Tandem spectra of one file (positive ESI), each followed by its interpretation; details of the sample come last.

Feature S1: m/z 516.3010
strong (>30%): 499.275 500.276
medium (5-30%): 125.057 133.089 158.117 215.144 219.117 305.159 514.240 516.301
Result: Likely formula C22H42O12 ([M+NH4]+, ion C22H46NO12+). This scan alone may not settle the call. Confidence 0.77. RT 205 s.
Peaks: 158.117 C8H16NO2+; 215.144 C15H19O+; 219.117 C17H15+; 499.275 C22H43O12+ loss of NH3; 516.301 C22H46NO12+ precursor
Ranked candidates for C22H42O12 [M+NH4]+: OCCOCCOCCOCCOC1COC2C(OCCOCCOCCOCCO)COC12, p=33%; O=C(CCCCC(=O)OCCOCCOCCOCCO)OCCOCCOCCOCCO, p=5%; other, p=62%

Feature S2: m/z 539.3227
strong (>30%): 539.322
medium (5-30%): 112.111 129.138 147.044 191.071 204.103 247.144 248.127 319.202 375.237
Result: Likely formula C30H42N4O5 ([M+H]+, ion C30H43N4O5+). This scan alone may not settle the call. Confidence 0.92. RT 206 s.
Peaks: 112.111 C7H14N+; 129.138 C7H17N2+; 147.044 C9H7O2+; 191.071 C11H11O3+; 204.103 C12H14NO2+; 247.144 C14H19N2O2+; 248.127 C14H18NO3+; 319.202 C18H27N2O3+; 375.237 C20H31N4O3+; 539.322 C30H43N4O5+ precursor
Ranked candidates for C30H42N4O5 [M+H]+: COc1ccc(C=CC(=O)N2CCCCNCCCNC(c3ccc(O)cc3)CC(=O)NCCC2)cc1OC (in silico), p=12%; other, p=88%

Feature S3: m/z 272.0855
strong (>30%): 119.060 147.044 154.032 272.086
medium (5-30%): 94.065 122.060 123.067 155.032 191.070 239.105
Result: Small ions: 119.060 C7H7N2+, 94.065 C6H8N+. No formula scored well. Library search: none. RT 206 s.

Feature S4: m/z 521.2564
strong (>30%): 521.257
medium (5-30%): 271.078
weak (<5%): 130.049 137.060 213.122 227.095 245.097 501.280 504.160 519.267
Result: Best ion formula, uncertain: C22H42NaO12+. This ion alone may not settle the call. Confidence 0.71. RT 207 s.
Peaks: 137.060 C8H9O2+; 245.097 C18H13O+; 271.078 C10H16NaO7+; 521.257 C22H42NaO12+ precursor

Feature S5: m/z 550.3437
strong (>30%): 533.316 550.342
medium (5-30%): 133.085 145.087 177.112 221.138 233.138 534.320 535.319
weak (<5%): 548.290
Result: Likely formula C23H48O13 ([M+NH4]+, ion C23H52NO13+). Class: Glycerolipids. Confidence 0.84. RT 208 s.
Peaks: 133.085 C6H13O3+; 177.112 C8H17O4+; 221.138 C10H21O5+; 233.138 C11H21O5+; 533.316 C23H49O13+ loss of NH3; 550.342 C23H52NO13+ precursor
Ranked candidates for C23H48O13 [M+NH4]+: OCCOCCOCCOCCOCCOCC(O)COCCOCCOCCOCCOCCO (in silico), p=9%; OCCOCCOCCOCCOCCOCCOCC(O)COCCOCCOCCOCCO (in silico), p=4%; other, p=87%

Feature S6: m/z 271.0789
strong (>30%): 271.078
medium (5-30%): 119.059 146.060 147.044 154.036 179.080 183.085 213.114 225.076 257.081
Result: Best ion formula, uncertain: C10H16NaO7+. This scan alone may not settle the call. RT 209 s.

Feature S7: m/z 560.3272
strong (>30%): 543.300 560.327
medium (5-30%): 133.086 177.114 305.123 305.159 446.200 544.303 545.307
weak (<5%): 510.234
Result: Best ion formula, uncertain: C24H50NO13+. Confidence 0.66. RT 211 s.
Peaks: 133.086 C6H13O3+; 305.123 C13H21O8+; 305.159 C14H25O7+; 543.300 C24H47O13+ loss of NH3
Ranked candidates for C24H46O13 [M+NH4]+: OCCOCCOCCOCCOCCOC1COC2C(OCCOCCOCCOCCO)COC12 (in silico), p=9%; OCCOCCOCCOCCOCCOC=COC=COCCOCCOCCOCCOCCO (in silico), p=4%; O=C(O)CCCCC(=O)OCCOCCOCCOCCOCCOCCOCCOCCOCCO, p=3%; other, p=84%

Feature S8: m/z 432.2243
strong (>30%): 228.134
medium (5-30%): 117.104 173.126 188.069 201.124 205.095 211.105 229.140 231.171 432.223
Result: Best ion formula, uncertain: C21H30N5O5+. Confidence 0.70. RT 211 s.
Peaks: 201.124 C9H17N2O3+; 211.105 C5H15N4O5+; 228.134 C10H18N3O3+; 231.171 C11H23N2O3+; 432.223 C21H30N5O5+ precursor

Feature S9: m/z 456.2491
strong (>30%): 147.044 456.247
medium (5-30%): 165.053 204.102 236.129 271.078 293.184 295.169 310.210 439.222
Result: Likely formula C25H33N3O5 ([M+H]+, ion C25H34N3O5+). Confidence 0.85. RT 211 s.
Peaks: 147.044 C9H7O2+; 165.053 C7H7N3O2+•; 204.102 C12H14NO2+; 236.129 C13H18NO3+; 293.184 C16H25N2O3+; 295.169 C20H23O2+; 310.210 C16H28N3O3+; 439.222 C25H31N2O5+ loss of NH3; 456.247 C25H34N3O5+ precursor
Ranked candidates for C25H33N3O5 [M+H]+: O=C(C=Cc1ccc(O)cc1)NCCCNCCCCNC(=O)CCc1ccc(O)c(O)c1 (in silico), p=19%; other, p=81%

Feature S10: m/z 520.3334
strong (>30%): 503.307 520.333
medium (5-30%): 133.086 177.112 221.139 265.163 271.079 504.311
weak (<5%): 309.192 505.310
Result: Likely undecaethylene glycol, OCCOCCOCCOCCOCCOCCOCCOCCOCCOCCOCCO (C22H46O12, [M+NH4]+). Class: Organooxygen compounds. Confidence 0.84. RT 212 s.
Peaks: 133.086 C6H13O3+; 177.112 C8H17O4+; 221.139 C10H21O5+; 265.163 C12H25O6+; 271.079 C12H15O7+; 503.307 C22H47O12+ loss of NH3; 520.333 C22H50NO12+ precursor
Ranked candidates for C22H46O12 [M+NH4]+: undecaethylene glycol, OCCOCCOCCOCCOCCOCCOCCOCCOCCOCCOCCO, p=84%; other, p=16%

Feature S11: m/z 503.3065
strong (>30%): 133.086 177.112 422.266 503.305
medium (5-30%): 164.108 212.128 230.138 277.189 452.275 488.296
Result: Ion formula C22H47O12+; adduct and structure open. This scan alone may not settle the call. RT 212 s.

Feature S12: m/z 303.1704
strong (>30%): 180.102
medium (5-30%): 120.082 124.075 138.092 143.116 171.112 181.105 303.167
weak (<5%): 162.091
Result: Best ion formula, uncertain: C17H23N2O3+. Confidence 0.53. RT 214 s.
Peaks: 120.082 C8H10N+; 124.075 C7H10NO+; 138.092 C8H12NO+; 162.091 C10H12NO+; 171.112 C8H15N2O2+; 180.102 C10H14NO2+; 303.167 C17H23N2O3+ precursor

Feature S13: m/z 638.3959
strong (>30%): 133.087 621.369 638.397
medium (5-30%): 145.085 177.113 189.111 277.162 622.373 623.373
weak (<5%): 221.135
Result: Likely formula C27H56O15 ([M+NH4]+, ion C27H60NO15+). Class: Glycerolipids. Confidence 0.75. RT 214 s.
Peaks: 133.087 C6H13O3+; 145.085 C7H13O3+; 177.113 C8H17O4+; 189.111 C9H17O4+; 277.162 C13H25O6+; 621.369 C27H57O15+ loss of NH3; 638.397 C27H60NO15+ precursor

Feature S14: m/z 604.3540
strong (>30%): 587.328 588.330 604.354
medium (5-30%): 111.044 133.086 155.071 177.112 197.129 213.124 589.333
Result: Best ion formula, uncertain: C26H54NO14+. Confidence 0.54. RT 215 s.
Peaks: 111.044 C6H7O2+; 133.086 C6H13O3+; 155.071 C8H11O3+; 177.112 C8H17O4+; 587.328 C26H51O14+ loss of NH3; 604.354 C26H54NO14+ precursor
Ranked candidates for C26H50O14 [M+NH4]+: OCCOCCOCCOCCOCCOC1COC2C(OCCOCCOCCOCCOCCO)COC12 (in silico), p=8%; O=C(CCCCC(=O)OCCOCCOCCOCCOCCO)OCCOCCOCCOCCOCCO (in silico), p=3%; other, p=89%

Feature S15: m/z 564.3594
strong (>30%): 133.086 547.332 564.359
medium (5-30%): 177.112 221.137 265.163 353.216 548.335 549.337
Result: Likely dodecaethylene glycol, OCCOCCOCCOCCOCCOCCOCCOCCOCCOCCOCCOCCO (C24H50O13, [M+NH4]+). Class: Organooxygen compounds. Confidence 0.80. RT 216 s.
Peaks: 133.086 C6H13O3+; 177.112 C8H17O4+; 221.137 C10H21O5+; 265.163 C12H25O6+; 547.332 C24H51O13+ loss of NH3; 564.359 C24H54NO13+ precursor
Ranked candidates for C24H50O13 [M+NH4]+: dodecaethylene glycol, OCCOCCOCCOCCOCCOCCOCCOCCOCCOCCOCCOCCO, p=80%; other, p=20%

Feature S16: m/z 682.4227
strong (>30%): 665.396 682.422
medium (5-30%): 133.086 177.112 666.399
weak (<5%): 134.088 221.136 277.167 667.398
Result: Likely formula C29H60O16 ([M+NH4]+, ion C29H64NO16+). Confidence 0.74. RT 218 s.
Peaks: 133.086 C6H13O3+; 177.112 C8H17O4+; 665.396 C29H61O16+ loss of NH3; 682.422 C29H64NO16+ precursor
Ranked candidates for C29H60O16 [M+NH4]+: OCCOCCOCCOCCOCCOCCOCCOCC(O)COCCOCCOCCOCCOCCOCCO (in silico), p=11%; other, p=89%

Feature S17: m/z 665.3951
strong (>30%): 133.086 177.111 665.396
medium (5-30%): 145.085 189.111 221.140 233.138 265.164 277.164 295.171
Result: Likely formula C29H60O16 ([M+H]+, ion C29H61O16+). This scan alone may not settle the call. Confidence 0.76. RT 218 s.
Peaks: 133.086 C6H13O3+; 145.085 C7H13O3+; 177.111 C8H17O4+; 189.111 C9H17O4+; 233.138 C11H21O5+; 265.164 C12H25O6+; 277.164 C13H25O6+; 665.396 C29H61O16+ precursor

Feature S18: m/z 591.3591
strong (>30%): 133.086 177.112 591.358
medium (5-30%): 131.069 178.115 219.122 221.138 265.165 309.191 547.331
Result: Likely HO-PEG13-OH, OCCOCCOCCOCCOCCOCCOCCOCCOCCOCCOCCOCCOCCO (C26H54O14, [M+H]+). Class: Organooxygen compounds. Confidence 0.85. RT 221 s.
Peaks: 131.069 C6H11O3+; 133.086 C6H13O3+; 177.112 C8H17O4+; 219.122 C10H19O5+; 221.138 C10H21O5+; 265.165 C12H25O6+; 309.191 C14H29O7+; 547.331 C24H51O13+ loss of C2H4O; 591.358 C26H55O14+ precursor
Ranked candidates for C26H54O14 [M+H]+: HO-PEG13-OH, OCCOCCOCCOCCOCCOCCOCCOCCOCCOCCOCCOCCOCCO, p=85%; other, p=15%

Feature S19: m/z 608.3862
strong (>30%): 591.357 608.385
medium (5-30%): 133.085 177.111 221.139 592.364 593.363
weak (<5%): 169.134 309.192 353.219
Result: Likely HO-PEG13-OH, OCCOCCOCCOCCOCCOCCOCCOCCOCCOCCOCCOCCOCCO (C26H54O14, [M+NH4]+). Confidence 0.71. RT 222 s.
Peaks: 133.085 C6H13O3+; 177.111 C8H17O4+; 221.139 C10H21O5+; 591.357 C26H55O14+ loss of NH3; 608.385 C26H58NO14+ precursor
Ranked candidates for C26H54O14 [M+NH4]+: HO-PEG13-OH, OCCOCCOCCOCCOCCOCCOCCOCCOCCOCCOCCOCCOCCO, p=71%; other, p=29%

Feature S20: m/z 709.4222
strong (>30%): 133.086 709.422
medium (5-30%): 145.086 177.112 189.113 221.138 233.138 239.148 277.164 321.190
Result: Likely formula C31H64O17 ([M+H]+, ion C31H65O17+). This scan alone may not settle the call. Confidence 0.75. RT 222 s.
Peaks: 133.086 C6H13O3+; 145.086 C7H13O3+; 177.112 C8H17O4+; 189.113 C9H17O4+; 221.138 C10H21O5+; 233.138 C11H21O5+; 239.148 C10H23O6+; 277.164 C13H25O6+; 321.190 C15H29O7+; 709.422 C31H65O17+ precursor

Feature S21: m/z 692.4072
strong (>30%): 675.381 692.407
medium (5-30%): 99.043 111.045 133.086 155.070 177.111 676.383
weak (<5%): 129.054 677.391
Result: Likely formula C30H58O16 ([M+NH4]+, ion C30H62NO16+). Confidence 0.88. RT 223 s.
Peaks: 99.043 C5H7O2+; 111.045 C6H7O2+; 129.054 C6H9O3+; 133.086 C6H13O3+; 155.070 C8H11O3+; 177.111 C8H17O4+; 675.381 C30H59O16+ loss of NH3; 692.407 C30H62NO16+ precursor
Ranked candidates for C30H58O16 [M+NH4]+: OCCOCCOCCOCCOCCOCCOC1COC2C(OCCOCCOCCOCCOCCOCCO)COC12 (in silico), p=8%; O=C(O)CCCCC(=O)OCCOCCOCCOCCOCCOCCOCCOCCOCCOCCOCCOCCO, p=4%; O=C(CCCCC(=O)OCCOCCOCCOCCOCCOCCO)OCCOCCOCCOCCOCCOCCO (in silico), p=3%; other, p=85%

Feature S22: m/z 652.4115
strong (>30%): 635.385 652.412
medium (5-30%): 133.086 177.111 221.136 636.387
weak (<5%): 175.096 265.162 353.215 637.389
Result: Likely HO-PEG14-OH, OCCOCCOCCOCCOCCOCCOCCOCCOCCOCCOCCOCCOCCOCCO (C28H58O15, [M+NH4]+). Class: Organooxygen compounds. Confidence 0.79. RT 223 s.
Peaks: 133.086 C6H13O3+; 175.096 C8H15O4+; 177.111 C8H17O4+; 265.162 C12H25O6+; 353.215 C16H33O8+; 635.385 C28H59O15+ loss of NH3; 652.412 C28H62NO15+ precursor
Ranked candidates for C28H58O15 [M+NH4]+: HO-PEG14-OH, OCCOCCOCCOCCOCCOCCOCCOCCOCCOCCOCCOCCOCCOCCO, p=79%; other, p=21%

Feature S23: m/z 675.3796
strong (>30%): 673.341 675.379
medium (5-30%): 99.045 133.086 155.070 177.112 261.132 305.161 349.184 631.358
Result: Ion formula C30H59O16+; adduct and structure open. This ion alone may not settle the call. RT 224 s.

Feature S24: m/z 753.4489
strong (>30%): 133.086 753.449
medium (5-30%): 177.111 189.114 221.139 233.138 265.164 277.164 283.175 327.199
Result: Best ion formula, uncertain: C33H69O18+. Confidence 0.56. RT 225 s.
Peaks: 133.086 C6H13O3+; 177.111 C8H17O4+; 221.139 C10H21O5+; 233.138 C11H21O5+; 265.164 C12H25O6+; 277.164 C13H25O6+; 283.175 C12H27O7+; 327.199 C14H31O8+; 753.449 C33H69O18+ precursor

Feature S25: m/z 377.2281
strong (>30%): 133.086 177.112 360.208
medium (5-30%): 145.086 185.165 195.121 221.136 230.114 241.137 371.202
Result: Best ion formula, uncertain: C17H33N2O7+. The call may need more than this one scan. Confidence 0.53. RT 226 s.
Peaks: 133.086 C6H13O3+; 145.086 C7H13O3+; 177.112 C8H17O4+; 185.165 C10H21N2O+; 221.136 C10H21O5+

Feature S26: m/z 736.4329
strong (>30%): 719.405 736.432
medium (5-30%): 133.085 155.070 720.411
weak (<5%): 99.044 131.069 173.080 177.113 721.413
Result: Best ion formula, uncertain: C32H66NO17+. Confidence 0.56. RT 226 s.
Peaks: 99.044 C5H7O2+; 131.069 C6H11O3+; 133.085 C6H13O3+; 155.070 C8H11O3+; 173.080 C8H13O4+; 177.113 C8H17O4+; 719.405 C32H63O17+ loss of NH3; 736.432 C32H66NO17+ precursor

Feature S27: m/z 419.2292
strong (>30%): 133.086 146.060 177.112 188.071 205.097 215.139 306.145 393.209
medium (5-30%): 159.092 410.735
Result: Likely formula C21H30N4O5 ([M+H]+, ion C21H31N4O5+). Confidence 0.76. RT 227 s.
Peaks: 146.060 C9H8NO+; 159.092 C10H11N2+; 188.071 C11H10NO2+; 205.097 C11H13N2O2+; 215.139 C10H19N2O3+; 306.145 C15H20N3O4+
Ranked candidates for C21H30N4O5 [M+H]+: CC(C)CC(NC(=O)C(N)C(C)O)C(=O)NC(Cc1c[nH]c2ccccc12)C(=O)O, p=13%; CCC(C)C(NC(=O)C(N)C(C)O)C(=O)NC(Cc1c[nH]c2ccccc12)C(=O)O, p=11%; CC(C)CC(N)C(=O)NC(C(=O)NC(Cc1c[nH]c2ccccc12)C(=O)O)C(C)O, p=7%; CC(C)CC(N)C(=O)NC(CCO)C(=O)NC(Cc1c[nH]c2ccccc12)C(=O)O (in silico), p=3%; other, p=66%

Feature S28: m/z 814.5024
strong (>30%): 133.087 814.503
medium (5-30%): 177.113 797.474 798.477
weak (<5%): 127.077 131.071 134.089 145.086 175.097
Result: Best ion formula, uncertain: C35H76NO19+. Confidence 0.65. RT 227 s.
Peaks: 131.071 C6H11O3+; 133.087 C6H13O3+; 145.086 C7H13O3+; 175.097 C8H15O4+; 177.113 C8H17O4+; 797.474 C35H73O19+ loss of NH3; 814.503 C35H76NO19+ precursor

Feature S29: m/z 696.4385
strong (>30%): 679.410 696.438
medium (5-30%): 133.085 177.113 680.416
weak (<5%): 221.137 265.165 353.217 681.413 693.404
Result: Tentatively HO-PEG15-OH, OCCOCCOCCOCCOCCOCCOCCOCCOCCOCCOCCOCCOCCOCCOCCO (C30H62O16, [M+NH4]+). Class: Organooxygen compounds. Confidence 0.59. RT 228 s.
Peaks: 133.085 C6H13O3+; 177.113 C8H17O4+; 221.137 C10H21O5+; 265.165 C12H25O6+; 353.217 C16H33O8+; 679.410 C30H63O16+ loss of NH3; 696.438 C30H66NO16+ precursor
Ranked candidates for C30H62O16 [M+NH4]+: HO-PEG15-OH, OCCOCCOCCOCCOCCOCCOCCOCCOCCOCCOCCOCCOCCOCCOCCO, p=59%; CCOC(O)COCCOCCOCCOCCOCCOCCOCCOCCOCCOCCOCCOCCOCCO, p=3%; other, p=38%

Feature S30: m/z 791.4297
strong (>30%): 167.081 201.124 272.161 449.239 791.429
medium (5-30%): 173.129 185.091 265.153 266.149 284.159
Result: [M+H]+ of C37H58N8O11; a weak lead is CC(NC(=O)C(NC(=O)C(N)C(C)O)C(C)C)C(=O)NC(C)C(=O)N1CCCC1C(=O)NC(CO)C(=O)NC(C(=O)NC(Cc1ccccc1)C(=O)O)C(C)C or something close to it. Class: Polypeptides. Confidence 0.51. RT 228 s.
Peaks: 167.081 C8H11N2O2+; 173.129 C8H17N2O2+; 185.091 C8H13N2O3+; 201.124 C9H17N2O3+; 266.149 C13H20N3O3+; 284.159 C13H22N3O4+; 791.429 C37H59N8O11+ precursor
Ranked candidates for C37H58N8O11 [M+H]+: CC(NC(=O)C(NC(=O)C(N)C(C)O)C(C)C)C(=O)NC(C)C(=O)N1CCCC1C(=O)NC(CO)C(=O)NC(C(=O)NC(Cc1ccccc1)C(=O)O)C(C)C, p=41%; CC(C)CC(NC(=O)C(N)CO)C(=O)NC(C)C(=O)NC(C)C(=O)N1CCCC1C(=O)NC(CO)C(=O)NC(C(=O)NC(Cc1ccccc1)C(=O)O)C(C)C (in silico), p=4%; other, p=55%

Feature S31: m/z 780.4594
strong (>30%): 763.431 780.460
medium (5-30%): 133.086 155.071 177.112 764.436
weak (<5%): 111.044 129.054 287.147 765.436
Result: Losses from the precursor: NH3 to 763.431. No formula scored well. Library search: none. RT 229 s.

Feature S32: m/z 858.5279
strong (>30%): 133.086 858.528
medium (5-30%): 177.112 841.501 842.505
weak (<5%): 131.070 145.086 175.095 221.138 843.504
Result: Losses from the precursor: NH3 to 841.501. Small ions: 145.086 C7H13O3+, 133.086 C6H13O3+. No formula scored well. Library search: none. RT 231 s.

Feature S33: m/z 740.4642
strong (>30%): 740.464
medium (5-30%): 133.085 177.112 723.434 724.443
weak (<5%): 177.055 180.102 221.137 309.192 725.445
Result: Tentatively HO-PEG16-OH, OCCOCCOCCOCCOCCOCCOCCOCCOCCOCCOCCOCCOCCOCCOCCOCCO (C32H66O17, [M+NH4]+). Confidence 0.51. RT 231 s.
Peaks: 133.085 C6H13O3+; 177.055 C10H9O3+; 177.112 C8H17O4+; 180.102 C10H14NO2+; 221.137 C10H21O5+; 309.192 C14H29O7+; 723.434 C32H67O17+ loss of NH3; 740.464 C32H70NO17+ precursor
Ranked candidates for C32H66O17 [M+NH4]+: HO-PEG16-OH, OCCOCCOCCOCCOCCOCCOCCOCCOCCOCCOCCOCCOCCOCCOCCOCCO, p=51%; other, p=49%

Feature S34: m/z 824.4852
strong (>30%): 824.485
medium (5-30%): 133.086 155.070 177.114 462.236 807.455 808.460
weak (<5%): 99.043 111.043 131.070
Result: Best ion formula, uncertain: C36H74NO19+. Confidence 0.50. RT 232 s.
Peaks: 99.043 C5H7O2+; 111.043 C6H7O2+; 131.070 C6H11O3+; 133.086 C6H13O3+; 155.070 C8H11O3+; 177.114 C11H15NO+•; 807.455 C36H71O19+ loss of NH3; 824.485 C36H74NO19+ precursor

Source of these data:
Species: Homo sapiens
Instrument: maXis
Study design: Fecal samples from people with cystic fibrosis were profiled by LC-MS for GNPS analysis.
Clinical group: cystic fibrosis
Material: feces
Project: CF Fecal study
Keywords: cystic fibrosis, fecal
